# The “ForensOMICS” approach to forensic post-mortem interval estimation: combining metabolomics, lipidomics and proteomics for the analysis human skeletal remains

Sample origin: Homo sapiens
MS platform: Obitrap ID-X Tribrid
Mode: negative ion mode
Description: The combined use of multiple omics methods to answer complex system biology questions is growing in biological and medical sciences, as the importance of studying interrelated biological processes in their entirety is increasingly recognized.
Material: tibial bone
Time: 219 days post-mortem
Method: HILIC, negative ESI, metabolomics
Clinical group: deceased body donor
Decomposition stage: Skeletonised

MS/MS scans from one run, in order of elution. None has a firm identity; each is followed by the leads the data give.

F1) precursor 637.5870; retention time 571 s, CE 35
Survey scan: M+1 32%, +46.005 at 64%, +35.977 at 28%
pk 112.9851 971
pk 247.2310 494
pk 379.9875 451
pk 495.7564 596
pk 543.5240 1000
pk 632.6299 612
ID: Reads as inorganic or metal-containing ion. (p = 0.65)

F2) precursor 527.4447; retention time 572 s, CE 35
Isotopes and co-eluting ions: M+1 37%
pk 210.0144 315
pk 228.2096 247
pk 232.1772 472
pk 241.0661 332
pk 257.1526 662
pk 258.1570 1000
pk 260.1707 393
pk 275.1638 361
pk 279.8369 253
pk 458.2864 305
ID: The ion is C35H59O3-. This scan alone may not settle the call. Much of the strong signal is not assigned to this ion.

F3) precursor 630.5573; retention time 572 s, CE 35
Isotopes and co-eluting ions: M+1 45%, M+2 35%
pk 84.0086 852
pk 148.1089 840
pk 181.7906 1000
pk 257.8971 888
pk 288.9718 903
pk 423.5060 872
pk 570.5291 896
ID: Reads as inorganic or metal-containing ion. (p = 0.65)

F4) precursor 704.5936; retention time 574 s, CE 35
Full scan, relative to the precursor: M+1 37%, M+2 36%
pk 111.9029 30
pk 131.9388 36
pk 134.9787 31
pk 164.8844 37
pk 323.3327 96 "C22H43O-"
pk 369.3383 151
pk 412.3790 44 "C25H50NO3-"
pk 532.0007 35
pk 668.6221 1000 "C41H82NO5- (loss of HCl)"
pk 704.5986 517 "precursor"
ID: Probably Cer 41:0;O4, C41H83NO5, as [M+Cl]-. (p = 0.72)

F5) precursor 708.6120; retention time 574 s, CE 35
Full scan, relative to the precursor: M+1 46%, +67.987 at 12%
pk 267.2320 74 "C17H31O2-"
pk 352.9032 51
pk 362.0401 52
pk 364.3568 73 "C24H46NO-"
pk 408.3859 111 "C26H50NO2-"
pk 447.2100 56
pk 517.1604 50
pk 623.7256 60
pk 664.6242 1000 "C42H82NO4- (loss of CO2)"
pk 664.6766 53
ID: Probably Cer 42:2;O3, C42H81NO4, as [M+HCOO]-. (p = 0.74)

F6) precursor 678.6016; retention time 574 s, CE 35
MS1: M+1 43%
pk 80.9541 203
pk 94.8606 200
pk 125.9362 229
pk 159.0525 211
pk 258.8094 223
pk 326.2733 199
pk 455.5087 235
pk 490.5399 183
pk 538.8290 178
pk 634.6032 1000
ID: Reads as inorganic or metal-containing ion. (p = 0.65)

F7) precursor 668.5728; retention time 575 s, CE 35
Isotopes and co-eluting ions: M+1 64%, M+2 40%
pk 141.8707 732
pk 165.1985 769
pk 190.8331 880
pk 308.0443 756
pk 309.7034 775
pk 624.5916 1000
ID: Reads as inorganic or metal-containing ion. (p = 0.65)

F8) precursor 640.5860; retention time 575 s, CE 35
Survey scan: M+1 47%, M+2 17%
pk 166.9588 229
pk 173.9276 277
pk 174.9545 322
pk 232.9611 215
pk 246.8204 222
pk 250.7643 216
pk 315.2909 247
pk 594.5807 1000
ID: Best ion formula, uncertain: C39H78NO5-. Much of the strong signal is not assigned to this ion.

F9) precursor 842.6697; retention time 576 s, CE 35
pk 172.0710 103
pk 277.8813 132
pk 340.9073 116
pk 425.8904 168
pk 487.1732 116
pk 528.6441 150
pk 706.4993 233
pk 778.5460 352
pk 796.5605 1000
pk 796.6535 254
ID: The ion is C48H92NO10-. This scan alone may not settle the call. Much of the strong signal is not assigned to this ion. The spectrum may be mixed.

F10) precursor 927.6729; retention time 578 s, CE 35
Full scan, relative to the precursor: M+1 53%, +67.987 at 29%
pk 97.0053 113
pk 107.9934 120 "CH2NO5-"
pk 112.9849 1000 "C2H2NaO4-"
pk 128.9084 132
pk 136.1788 154
pk 207.0612 185
pk 799.6682 789
ID: Best ion formula, uncertain: C49H97N2NaO10P-. This ion alone may not settle the call. (p = 0.88)

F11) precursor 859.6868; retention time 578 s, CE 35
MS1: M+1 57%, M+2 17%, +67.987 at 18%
pk 168.0419 111 "C4H11NO4P-"
pk 533.8304 10
pk 546.5488 11
pk 660.6205 11
pk 702.5377 10
pk 796.5608 25
pk 799.6669 46 "C46H92N2O6P- (loss of C2H4O2)"
pk 800.5824 20
pk 800.6694 1000
pk 814.6707 16
ID: Probably SM 42:1;O2, C47H95N2O6P, as [M+HCOO]-. (p = 0.71)

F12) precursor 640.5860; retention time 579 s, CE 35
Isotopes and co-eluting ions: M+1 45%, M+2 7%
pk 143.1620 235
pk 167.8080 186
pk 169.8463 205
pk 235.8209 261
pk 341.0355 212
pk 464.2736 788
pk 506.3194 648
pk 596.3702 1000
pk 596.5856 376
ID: The ion is C39H78NO5-. This scan alone may not settle the call. Much of the strong signal is not assigned to this ion.

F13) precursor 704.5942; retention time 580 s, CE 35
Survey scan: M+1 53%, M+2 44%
pk 152.8118 32
pk 323.3323 80 "C22H43O-"
pk 351.3294 33
pk 369.3378 68 "C23H45O3-"
pk 412.3794 57 "C25H50NO3-"
pk 469.7520 34
pk 550.0605 38
pk 668.6222 1000 "C41H82NO5- (loss of HCl)"
pk 704.5984 661 "precursor"
ID: Probably Cer 41:0;O4, C41H83NO5, as [M+Cl]-. (p = 0.72)

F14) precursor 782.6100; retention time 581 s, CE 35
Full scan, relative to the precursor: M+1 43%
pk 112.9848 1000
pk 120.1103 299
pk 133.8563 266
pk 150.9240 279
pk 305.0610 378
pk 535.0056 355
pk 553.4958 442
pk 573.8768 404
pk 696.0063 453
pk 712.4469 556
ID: The ion is C43H85NNaO9-. This ion alone may not settle the call. Much of the strong signal is not assigned to this ion.

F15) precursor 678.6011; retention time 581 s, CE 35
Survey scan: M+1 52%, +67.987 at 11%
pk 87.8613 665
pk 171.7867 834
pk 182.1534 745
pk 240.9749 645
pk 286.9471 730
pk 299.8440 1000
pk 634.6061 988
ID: Reads as inorganic or metal-containing ion. (p = 0.65)

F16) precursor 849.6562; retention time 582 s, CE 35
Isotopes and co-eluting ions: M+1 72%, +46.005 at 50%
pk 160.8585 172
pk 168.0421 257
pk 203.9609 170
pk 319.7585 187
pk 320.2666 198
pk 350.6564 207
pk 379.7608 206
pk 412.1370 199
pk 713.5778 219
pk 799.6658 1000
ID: Best ion formula, uncertain: C47H95ClN2O6P-. This scan alone may not settle the call.

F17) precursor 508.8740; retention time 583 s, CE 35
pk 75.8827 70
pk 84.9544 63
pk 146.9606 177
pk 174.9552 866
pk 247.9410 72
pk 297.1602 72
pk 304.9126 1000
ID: Reads as inorganic or metal-containing ion. (p = 0.80) The spectrum may be mixed.

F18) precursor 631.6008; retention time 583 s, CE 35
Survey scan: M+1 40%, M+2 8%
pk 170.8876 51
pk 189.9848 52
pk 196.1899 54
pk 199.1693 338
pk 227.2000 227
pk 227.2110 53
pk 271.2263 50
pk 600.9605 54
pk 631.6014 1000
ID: Ranked ion formulas (unconfirmed): C42H79O3- 0.65; C37H79N2O5- 0.35. The first would be C42H80O3 as [M-H]-. Under C42H79O3-: fragment formulas: 271.2263 C16H31O3-, 227.2000 C14H27O2-, 199.1693 C12H23O2-.

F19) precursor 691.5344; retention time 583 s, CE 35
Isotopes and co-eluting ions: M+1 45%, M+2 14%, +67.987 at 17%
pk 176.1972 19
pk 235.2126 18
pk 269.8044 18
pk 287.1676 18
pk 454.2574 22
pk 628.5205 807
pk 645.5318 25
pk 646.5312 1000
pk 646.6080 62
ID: Ranked ion formulas (unconfirmed): C39H71N4O6- 0.08.

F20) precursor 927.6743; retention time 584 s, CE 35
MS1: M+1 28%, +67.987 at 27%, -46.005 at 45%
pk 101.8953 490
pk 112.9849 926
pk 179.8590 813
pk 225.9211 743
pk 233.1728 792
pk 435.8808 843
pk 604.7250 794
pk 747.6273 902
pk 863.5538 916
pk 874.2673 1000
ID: The ion is C49H97N2NaO10P-. This ion alone may not settle the call. Much of the strong signal is not assigned to this ion.

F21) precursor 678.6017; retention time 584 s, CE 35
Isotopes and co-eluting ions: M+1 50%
pk 85.9460 275
pk 162.8778 265
pk 164.1422 243
pk 254.2597 254
pk 320.2688 253
pk 349.3062 289
pk 451.4507 497 "C30H59O2-"
pk 632.5968 1000 "C41H78NO3- (loss of CH2O2)"
pk 643.9360 322
pk 645.8444 248
ID: Best ion formula, uncertain: C42H80NO5-. (p = 0.70)

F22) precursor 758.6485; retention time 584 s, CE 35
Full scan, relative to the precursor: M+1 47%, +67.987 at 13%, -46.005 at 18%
pk 118.0500 77 "C4H8NO3-"
pk 130.0500 67 "C5H8NO3-"
pk 219.1915 24
pk 255.2310 32
pk 267.2305 60 "C17H31O2-"
pk 338.2677 34
pk 374.2890 268 "C20H40NO5-"
pk 388.3051 52 "C21H42NO5-"
pk 576.2801 22
pk 712.6428 1000 "C43H86NO6- (loss of CH2O2)"
ID: Best ion formula, uncertain: C44H88NO8-. Likely class: Sphingolipids. (p = 0.78)

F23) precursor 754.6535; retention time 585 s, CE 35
pk 93.8962 98
pk 158.9744 131
pk 196.9988 121
pk 323.8766 149
pk 344.7055 176
pk 663.3512 180
pk 697.4714 191
pk 708.6490 1000 "C44H86NO5- (loss of CH2O2)"
ID: Best ion formula, uncertain: C45H88NO7-. (p = 0.75) The spectrum may be mixed.

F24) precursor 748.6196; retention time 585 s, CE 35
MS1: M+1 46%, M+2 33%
pk 118.0501 167 "C4H8NO3-"
pk 130.0502 69 "C5H8NO3-"
pk 267.2305 65 "C17H31O2-"
pk 268.8997 60
pk 374.2888 302 "C20H40NO5-"
pk 388.3041 116 "C21H42NO5-"
pk 417.2950 58
pk 488.3518 70
pk 712.6430 1000 "C43H86NO6- (loss of HCl)"
pk 748.6200 215 "precursor"
ID: Tentatively the lipid Cer 43:0;O5 (C43H87NO6, [M+Cl]-). (p = 0.62)

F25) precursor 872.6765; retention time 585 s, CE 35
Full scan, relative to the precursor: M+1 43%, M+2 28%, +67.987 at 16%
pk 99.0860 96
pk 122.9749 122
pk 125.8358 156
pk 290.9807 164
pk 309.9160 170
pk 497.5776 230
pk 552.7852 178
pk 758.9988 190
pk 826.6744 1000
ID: Best ion formula, uncertain: C49H94NO11-. This scan alone may not settle the call.

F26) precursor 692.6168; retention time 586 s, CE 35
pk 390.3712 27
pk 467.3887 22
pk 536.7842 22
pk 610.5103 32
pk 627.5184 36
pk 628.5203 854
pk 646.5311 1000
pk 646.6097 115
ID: The ion is C43H82NO5-. Much of the strong signal is not assigned to this ion. The spectrum may be mixed.

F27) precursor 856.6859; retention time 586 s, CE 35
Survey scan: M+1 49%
pk 98.1119 63
pk 108.0309 66 "C2H6NO4-"
pk 139.9711 92
pk 445.7683 112
pk 452.4565 112
pk 515.8004 130
pk 596.5737 123
pk 767.9766 129
pk 810.6786 1000 "C48H92NO8- (loss of CH2O2)"
pk 856.6982 120
ID: Best ion formula, uncertain: C49H94NO10-. (p = 0.69)

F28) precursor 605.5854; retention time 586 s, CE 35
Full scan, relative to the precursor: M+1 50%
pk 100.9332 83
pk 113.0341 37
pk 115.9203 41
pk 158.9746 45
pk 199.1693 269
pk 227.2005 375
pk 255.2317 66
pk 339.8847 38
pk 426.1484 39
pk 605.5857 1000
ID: Ranked ion formulas (unconfirmed): C40H77O3- 0.43.

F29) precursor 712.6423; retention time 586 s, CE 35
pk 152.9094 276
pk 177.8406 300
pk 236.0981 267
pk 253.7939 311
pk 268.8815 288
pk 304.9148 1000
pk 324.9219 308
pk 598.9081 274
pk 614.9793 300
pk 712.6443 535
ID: Best ion formula, uncertain: C43H86NO6-. This scan alone may not settle the call. Much of the strong signal is not assigned to this ion. The spectrum may be mixed.

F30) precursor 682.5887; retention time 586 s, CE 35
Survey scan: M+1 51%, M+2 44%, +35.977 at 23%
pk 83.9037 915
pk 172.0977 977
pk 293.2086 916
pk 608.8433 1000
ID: Best ion formula, uncertain: C42H81ClNO3-. This ion alone may not settle the call. Much of the strong signal is not assigned to this ion.
